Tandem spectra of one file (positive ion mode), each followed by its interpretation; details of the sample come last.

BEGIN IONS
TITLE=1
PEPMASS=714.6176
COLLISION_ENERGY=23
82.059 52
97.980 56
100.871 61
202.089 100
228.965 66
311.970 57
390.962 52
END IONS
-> Tentative composition C49H80NO2+. A better scan would help confirm this. Some main peaks are unassigned, so the spectrum may be mixed. RT = 11.7 min

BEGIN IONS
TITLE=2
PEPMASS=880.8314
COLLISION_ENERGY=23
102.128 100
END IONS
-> Tentative composition C55H110NO6+. Confidence 0.85. RT = 11.7 min

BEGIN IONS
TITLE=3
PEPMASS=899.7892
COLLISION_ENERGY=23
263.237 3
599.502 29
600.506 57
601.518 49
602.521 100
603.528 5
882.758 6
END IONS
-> Composition C57H104NO6+; not identified further. What was isolated is the M+1 isotope of that ion. RT = 11.7 min

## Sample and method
Source: Homo sapiens
MS platform: Thermo Orbitrap Exploris 240
Preparation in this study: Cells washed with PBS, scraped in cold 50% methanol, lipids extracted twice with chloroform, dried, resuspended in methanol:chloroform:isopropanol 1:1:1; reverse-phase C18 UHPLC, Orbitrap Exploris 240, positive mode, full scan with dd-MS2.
Study design: Human fibroblasts were infected with HCMV or mock-infected and fed a deuterium-labeled LPC(17:0) tracer or ethanol vehicle. Lipids were extracted at 24, 48 and 72 hours post infection to measure PC synthesis via the Lands cycle.
Material: cultured fibroblast cells
Time: 48 hours post infection
Treatment: mock infection
Strain: HFF-hTERT fibroblasts
Dataset: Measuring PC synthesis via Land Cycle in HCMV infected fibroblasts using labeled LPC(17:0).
